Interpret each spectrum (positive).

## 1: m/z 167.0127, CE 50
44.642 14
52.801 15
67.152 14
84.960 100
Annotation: Likely inorganic or metal-containing ion. This scan alone may not settle the call. Estimated probability 0.78. RT 17.6 min.

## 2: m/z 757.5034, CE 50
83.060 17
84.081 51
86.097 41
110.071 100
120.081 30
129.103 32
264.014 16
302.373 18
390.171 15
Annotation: Small ions: 129.103 C6H13N2O+, 120.081 C8H10N+, 110.071 C5H8N3+, 86.097 C5H12N+, 84.081 C5H10N+, 83.060 C4H7N2+. The spectrum may be mixed. RT 17.6 min.

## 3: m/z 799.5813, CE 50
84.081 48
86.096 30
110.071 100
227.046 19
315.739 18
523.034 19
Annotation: Small ions: 110.071 C5H8N3+, 86.096 C5H12N+, 84.081 C5H10N+. The spectrum may be mixed. RT 17.6 min.

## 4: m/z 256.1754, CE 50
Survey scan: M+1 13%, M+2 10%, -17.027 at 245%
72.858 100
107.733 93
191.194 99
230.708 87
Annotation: Best ion formula, uncertain: C10H26NO6+. This ion alone may not settle the call. Some main peaks are unassigned, so the spectrum may be mixed. RT 17.6 min.

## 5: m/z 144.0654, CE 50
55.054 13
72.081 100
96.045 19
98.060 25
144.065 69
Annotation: Ion C6H10NO3+, likely [M+H]+ of C6H9NO3; structure open. Estimated probability 0.86. The spectrum may be mixed. RT 17.6 min.
Assigned peaks: 55.054 C4H7+ (loss of C2H3NO3); 72.081 C4H10N+ (loss of C2O3); 96.045 C5H6NO+ (loss of CH4O2); 98.060 C5H8NO+ (loss of CH2O2); 144.065 C6H10NO3+ precursor
Chance of each structure for C6H9NO3 [M+H]+: Trimethadione, CN1C(=O)OC(C)(C)C1=O, p=38%; 4-propyl-1,3-oxazolidine-2,5-dione, CCCC1NC(=O)OC1=O, p=3%; none of these, p=59%

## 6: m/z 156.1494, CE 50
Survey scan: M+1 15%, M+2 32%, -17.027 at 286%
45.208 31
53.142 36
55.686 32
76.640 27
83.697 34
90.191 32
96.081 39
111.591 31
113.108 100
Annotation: Ion C8H18N3+, likely [M+H]+ of C8H17N3; structure open. Some main peaks are unassigned, so the spectrum may be mixed. RT 17.6 min.

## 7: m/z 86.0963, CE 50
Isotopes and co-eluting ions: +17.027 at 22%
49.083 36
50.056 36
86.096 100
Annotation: Ion formula C5H12N+; adduct and structure open. This scan alone may not settle the call. RT 17.6 min.

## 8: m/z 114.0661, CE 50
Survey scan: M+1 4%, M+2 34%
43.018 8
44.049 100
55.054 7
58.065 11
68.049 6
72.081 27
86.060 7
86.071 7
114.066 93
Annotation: Likely Creatinine, CN1CC(=O)NC1=N (C4H7N3O, [M+H]+). Likely class: Carboxylic acids and derivatives. Estimated probability 0.87. RT 17.6 min.
Assigned peaks: 43.018 C2H3O+ (loss of C2H5N3); 44.049 C2H6N+ (loss of C2H2N2O); 58.065 C3H8N+ (loss of CN2O); 86.071 C3H8N3+ (loss of CO); 114.066 C4H8N3O+ precursor
Chance of each structure for C4H7N3O [M+H]+: Creatinine, CN1CC(=O)NC1=N, p=87%; none of these, p=13%

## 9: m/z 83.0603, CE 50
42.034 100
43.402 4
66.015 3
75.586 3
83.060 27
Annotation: Ion formula C4H7N2+; adduct and structure open. This scan alone may not settle the call. Estimated probability 0.98. RT 17.6 min.
Assigned peaks: 42.034 C2H4N+ (loss of C2H3N); 83.060 C4H7N2+ precursor

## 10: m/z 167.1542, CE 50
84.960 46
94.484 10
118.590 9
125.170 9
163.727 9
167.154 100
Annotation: Best ion formula, uncertain: C10H19N2+. This scan alone may not settle the call. The spectrum may be mixed. RT 17.6 min.

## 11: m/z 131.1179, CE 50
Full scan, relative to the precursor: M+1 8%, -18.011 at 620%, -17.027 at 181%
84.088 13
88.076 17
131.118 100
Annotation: Ion C6H15N2O+, likely [M+H]+ of C6H14N2O; structure open. This scan alone may not settle the call. Estimated probability 0.82. RT 17.6 min.
Assigned peaks: 88.076 C4H10NO+ (loss of C2H5N); 131.118 C6H15N2O+ precursor
Chance of each structure for C6H14N2O [M+H]+: 1-Piperazineethanol, OCCN1CCNCC1, p=23%; none of these, p=77%

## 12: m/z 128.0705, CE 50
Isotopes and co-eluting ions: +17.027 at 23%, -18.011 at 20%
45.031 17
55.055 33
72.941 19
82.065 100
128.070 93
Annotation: Ion C6H10NO2+, likely [M+H]+ of C6H9NO2; structure open. Estimated probability 0.79. RT 17.6 min.
Assigned peaks: 55.055 C4H7+ (loss of C2H3NO2); 82.065 C5H8N+ (loss of CH2O2); 128.070 C6H10NO2+ precursor
Chance of each structure for C6H9NO2 [M+H]+: 4-Methylene-proline, C=C1CNC(C(=O)O)C1, p=25%; 2,3,4,5-tetrahydropyridine-2-carboxylic acid, O=C(O)C1CCCC=N1, p=7%; [(2R)-4-methylidenepyrrolidin-2-yl] formate, C=C1CNC(OC=O)C1, p=4%; none of these, p=64%

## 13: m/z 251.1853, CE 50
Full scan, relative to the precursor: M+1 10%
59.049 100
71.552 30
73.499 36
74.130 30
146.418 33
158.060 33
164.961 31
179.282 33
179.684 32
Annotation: Best ion formula, uncertain: C12H27O5+. This scan alone may not settle the call. Some main peaks are unassigned, so the spectrum may be mixed. RT 17.6 min.

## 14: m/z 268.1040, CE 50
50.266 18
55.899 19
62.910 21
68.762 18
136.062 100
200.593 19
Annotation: Best ion formula, uncertain: C10H14N5O4+. This scan alone may not settle the call. Estimated probability 0.90. RT 17.6 min.
Assigned peaks: 136.062 C5H6N5+
Chance of each structure for C10H13N5O4 [M+H]+: 2-(hydroxymethyl)-5-(2-imino-1H-purin-9-yl)oxolane-3,4-diol, N=c1nc2c(c[nH]1)ncn2C1OC(CO)C(O)C1O, p=12%; Adenosine, Nc1ncnc2c1ncn2C1OC(CO)C(O)C1O, p=4%; 2-(6-aminopurin-9-yl)oxane-3,4,5-triol, Nc1ncnc2c1ncn2C1OCC(O)C(O)C1O, p=3%; none of these, p=81%

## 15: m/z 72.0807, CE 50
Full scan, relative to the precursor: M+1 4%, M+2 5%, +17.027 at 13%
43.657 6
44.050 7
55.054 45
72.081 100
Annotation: Ion C4H10N+, likely [M+H]+ of C4H9N; structure open. Estimated probability 0.88. RT 17.6 min.
Assigned peaks: 44.050 C2H6N+ (loss of C2H4); 55.054 C4H7+ (loss of NH3); 72.081 C4H10N+ precursor
Chance of each structure: Pyrrolidine, C1CCNC1 as [M+H]+, p=22%; 1-aminobutan-2-ol, CCC(O)CN as [M+H-H2O]+, p=3%; none of these, p=75%

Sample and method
Organism: Homo sapiens (uninfected)
MS platform: Thermo Orbitrap Exploris 240
Time: 12 h
Dose: 41 µM
Health: uninfected
Material: red blood cells
Sample: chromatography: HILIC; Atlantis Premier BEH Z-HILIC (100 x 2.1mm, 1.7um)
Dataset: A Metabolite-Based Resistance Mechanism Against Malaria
